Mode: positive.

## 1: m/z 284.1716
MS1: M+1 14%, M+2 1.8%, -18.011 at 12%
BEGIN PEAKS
83.0602; 9 C4H7N2+
84.0807; 11 C5H10N+
93.0447; 6 C5H5N2+ loss of C7H17N3O3
110.0712; 100 C5H8N3+ loss of C7H14N2O3
129.1020; 4
130.0859; 3
147.1132; 2
156.0767; 7 C6H10N3O2+ loss of C6H12N2O
178.1434; 1
266.1569; 2
END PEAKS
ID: Tentatively Histidinyl-Lysine, NCCCCC(NC(=O)C(N)Cc1c[nH]cn1)C(=O)O or a related isomer (C12H21N5O3, [M+H]+). Likely class: Carboxylic acids and derivatives. Estimated probability 0.51. Eluted at 969 s. Energy setting: 50.
Possible structures for C12H21N5O3 [M+H]+ (probability): 0.33 Histidinyl-Lysine, NCCCCC(NC(=O)C(N)Cc1c[nH]cn1)C(=O)O | 0.14 lysylhistidine, NCCCCC(N)C(=O)NC(Cc1cnc[nH]1)C(=O)O | 0.53 other

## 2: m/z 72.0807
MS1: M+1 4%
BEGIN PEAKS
42.0337; 1
44.0493; 1
53.0384; 1
55.0541; 80 C4H7+ loss of NH3
56.0494; 1
57.0572; 11
72.0807; 100 C4H10N+ precursor
END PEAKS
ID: The ion is C4H10N+. Possibly formed in the source. Estimated probability 1.00. Eluted at 969 s. Energy setting: 50.

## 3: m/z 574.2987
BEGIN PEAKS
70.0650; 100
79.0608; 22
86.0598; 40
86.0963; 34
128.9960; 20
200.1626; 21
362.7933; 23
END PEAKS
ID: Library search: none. Formula: undetermined. Small ions: 86.0963 C5H12N+, 86.0598 C4H8NO+, 70.0650 C4H8N+. Possible markers: 86.0963 (leucine or isoleucine immonium), 70.0650 (proline immonium). The spectrum may be mixed. Eluted at 972 s. Energy setting: 50.

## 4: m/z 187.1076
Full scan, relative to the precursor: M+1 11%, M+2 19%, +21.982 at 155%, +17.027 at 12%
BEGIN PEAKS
45.5423; 12
55.1327; 11
70.0650; 85 C4H8N+ loss of C4H7NO3
72.0807; 18 C4H10N+ loss of C4H5NO3
84.0807; 100 C5H10N+ loss of C3H5NO3
89.7136; 12
97.6659; 14
END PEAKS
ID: The ion is C8H15N2O3+. Estimated probability 1.00. Eluted at 971 s. Energy setting: 50.

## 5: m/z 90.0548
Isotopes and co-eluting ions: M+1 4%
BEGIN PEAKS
44.0494; 100 C2H6N+ loss of CH2O2
72.0809; 2
90.0546; 4 C3H8NO2+ precursor
END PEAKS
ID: Tentatively Alanine, CC(N)C(=O)O (C3H7NO2, [M+H]+). Likely class: Carboxylic acids and derivatives. Estimated probability 0.51. Eluted at 970 s. Energy setting: 50.
Possible structures for C3H7NO2 [M+H]+ (probability): 0.51 Alanine, CC(N)C(=O)O | 0.13 Sarcosine, CNCC(=O)O | 0.36 other

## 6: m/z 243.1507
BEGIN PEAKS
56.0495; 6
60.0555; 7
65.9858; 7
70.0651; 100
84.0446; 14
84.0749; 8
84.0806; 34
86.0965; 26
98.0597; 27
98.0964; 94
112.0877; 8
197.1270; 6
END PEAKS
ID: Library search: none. Formula: undetermined. Small ions: 98.0964 C6H12N+, 98.0597 C5H8NO+, 86.0965 C5H12N+, 84.0806 C5H10N+, 84.0446 C4H6NO+, 70.0651 C4H8N+, 56.0495 C3H6N+. Possible markers: 86.0965 (leucine or isoleucine immonium), 84.0806 (lysine or pipecolate immonium), 70.0651 (proline immonium). The spectrum may be mixed. Eluted at 973 s. Energy setting: 50.

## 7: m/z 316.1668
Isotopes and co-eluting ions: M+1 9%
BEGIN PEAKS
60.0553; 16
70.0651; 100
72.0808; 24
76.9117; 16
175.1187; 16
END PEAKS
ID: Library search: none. Formula: undetermined. Small ions: 72.0808 C4H10N+, 70.0651 C4H8N+. Possible markers: 70.0651 (proline immonium). Eluted at 976 s. Energy setting: 50.

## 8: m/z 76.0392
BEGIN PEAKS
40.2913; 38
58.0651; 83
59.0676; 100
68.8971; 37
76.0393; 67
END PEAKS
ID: Tentative composition C2H6NO2+. Some main peaks are unassigned, so the spectrum may be mixed. Eluted at 969 s. Energy setting: 50.

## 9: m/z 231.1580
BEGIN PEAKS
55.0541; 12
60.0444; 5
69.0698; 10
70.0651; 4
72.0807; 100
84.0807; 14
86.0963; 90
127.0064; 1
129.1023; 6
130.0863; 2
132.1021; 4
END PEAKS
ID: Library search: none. Formula: undetermined. Small ions: 86.0963 C5H12N+, 84.0807 C5H10N+, 72.0807 C4H10N+, 69.0698 C5H9+, 55.0541 C4H7+. Possible markers: 86.0963 (leucine or isoleucine immonium). The spectrum may be mixed. Eluted at 974 s. Energy setting: 50.

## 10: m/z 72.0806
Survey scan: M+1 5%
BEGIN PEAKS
44.0494; 1
53.0384; 2
55.0541; 93 C4H7+ loss of NH3
57.0572; 14
72.0807; 100 C4H10N+ precursor
END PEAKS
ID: The ion is C4H10N+. Possibly formed in the source. Estimated probability 1.00. Eluted at 976 s. Energy setting: 50.

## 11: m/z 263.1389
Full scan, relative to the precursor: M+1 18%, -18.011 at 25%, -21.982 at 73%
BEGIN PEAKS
70.0651; 100 C4H8N+ loss of C10H11NO3
80.4386; 3
86.0965; 7 C5H12N+ loss of C9H7NO3
94.1999; 3
136.0748; 3
218.4106; 3
228.3945; 6
228.4247; 17
END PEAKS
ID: Likely formula C14H18N2O3 ([M+H]+, ion C14H19N2O3+). Estimated probability 0.78. Eluted at 974 s. Energy setting: 50.
Possible structures for C14H18N2O3 [M+H]+ (probability): 0.29 Prolylyphenylalanine, O=C(O)C(Cc1ccccc1)NC(=O)C1CCCN1 | 0.71 other

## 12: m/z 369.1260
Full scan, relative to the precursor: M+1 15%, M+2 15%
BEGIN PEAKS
56.0494; 3
84.0807; 100 C5H10N+
129.1027; 10 C6H13N2O+
151.9850; 2
155.0719; 2
193.8521; 2
END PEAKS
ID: Likely formula C12H24N4O5S2 ([M+H]+, ion C12H25N4O5S2+). Estimated probability 0.82. Eluted at 975 s. Energy setting: 50.
Possible structures for C12H24N4O5S2 [M+H]+ (probability): 0.23 NCCCCC(N)C(=O)NC(CSSCC(N)C(=O)O)C(=O)O (in silico) | 0.77 other

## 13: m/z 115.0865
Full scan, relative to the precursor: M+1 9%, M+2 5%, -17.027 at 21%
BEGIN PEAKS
50.1971; 2
58.2532; 2
70.0650; 100 C4H8N+ loss of CH3NO
97.0760; 3
115.0861; 10 C5H11N2O+ precursor
END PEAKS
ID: The ion is C5H11N2O+. Likely class: Carboxylic acids and derivatives. Estimated probability 1.00. Eluted at 974 s. Energy setting: 50.
Possible structures (probability): 0.27 3-aminopiperidin-2-one, NC1CCCNC1=O as [M+H]+ | 0.27 Ornithine, NCCCC(N)C(=O)O as [M+H-H2O]+ | 0.07 prolinamide, NC(=O)C1CCCN1 as [M+H]+ | 0.39 other

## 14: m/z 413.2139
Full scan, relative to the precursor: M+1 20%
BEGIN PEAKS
83.0601; 5 C4H7N2+
84.0809; 13 C5H10N+
93.0452; 8 C5H5N2+
101.0126; 5
110.0712; 100 C5H8N3+
176.0823; 5 C9H10N3O+
249.0967; 5
324.0411; 4
372.0046; 4
377.8902; 4
END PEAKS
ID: Tentatively NCCCCC(NC(=O)C(N)Cc1cnc[nH]1)C(=O)NC(CCC(=O)O)C(=O)O or a related isomer (C17H28N6O6, [M+H]+). Likely class: Polypeptides. Estimated probability 0.57. Eluted at 971 s. Energy setting: 50.
Possible structures for C17H28N6O6 [M+H]+ (probability): 0.57 NCCCCC(NC(=O)C(N)Cc1cnc[nH]1)C(=O)NC(CCC(=O)O)C(=O)O | 0.43 other

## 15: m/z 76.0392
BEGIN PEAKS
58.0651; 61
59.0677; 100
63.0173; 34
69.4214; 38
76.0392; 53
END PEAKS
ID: Tentative composition C2H6NO2+. Some main peaks are unassigned, so the spectrum may be mixed. Eluted at 974 s. Energy setting: 50.

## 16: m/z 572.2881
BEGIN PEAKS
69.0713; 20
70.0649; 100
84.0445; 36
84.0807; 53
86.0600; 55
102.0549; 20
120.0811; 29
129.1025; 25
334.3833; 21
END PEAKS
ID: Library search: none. Formula: undetermined. Small ions: 129.1025 C6H13N2O+, 120.0811 C8H10N+, 102.0549 C4H8NO2+, 86.0600 C4H8NO+, 84.0807 C5H10N+, 84.0445 C4H6NO+, 70.0649 C4H8N+. Possible markers: 120.0811 (phenylalanine immonium), 84.0807 (lysine or pipecolate immonium), 84.0445 (glutamate or glutamine fragment). The spectrum may be mixed. Eluted at 972 s. Energy setting: 50.

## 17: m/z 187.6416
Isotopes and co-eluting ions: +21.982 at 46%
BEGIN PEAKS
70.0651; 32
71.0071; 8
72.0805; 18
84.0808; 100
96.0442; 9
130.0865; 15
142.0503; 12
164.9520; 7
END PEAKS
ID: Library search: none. Formula: undetermined. Eluted at 972 s. Energy setting: 50.

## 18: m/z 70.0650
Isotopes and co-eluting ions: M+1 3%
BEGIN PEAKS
41.0385; 1 C3H5+ loss of CH3N
43.0542; 1 C3H7+ loss of HCN
68.0494; 1
70.0651; 100 C4H8N+ precursor
END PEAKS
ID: The ion is C4H8N+. Estimated probability 0.99. Eluted at 973 s. Energy setting: 50.

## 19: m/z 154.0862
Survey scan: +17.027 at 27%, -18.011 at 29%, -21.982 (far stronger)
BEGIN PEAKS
41.5226; 12
47.4872; 13
55.0544; 12 C4H7+ loss of C4H5NO2
79.3042; 12
81.8319; 14
96.7665; 12
108.0813; 55 C7H10N+ loss of CH2O2
154.0861; 100 C8H12NO2+ precursor
END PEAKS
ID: Likely formula C8H11NO2 ([M+H]+, ion C8H12NO2+). A better scan would help confirm this. Estimated probability 0.73. Eluted at 973 s. Energy setting: 50.

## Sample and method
MS platform: Thermo Orbitrap Exploris 240
Sample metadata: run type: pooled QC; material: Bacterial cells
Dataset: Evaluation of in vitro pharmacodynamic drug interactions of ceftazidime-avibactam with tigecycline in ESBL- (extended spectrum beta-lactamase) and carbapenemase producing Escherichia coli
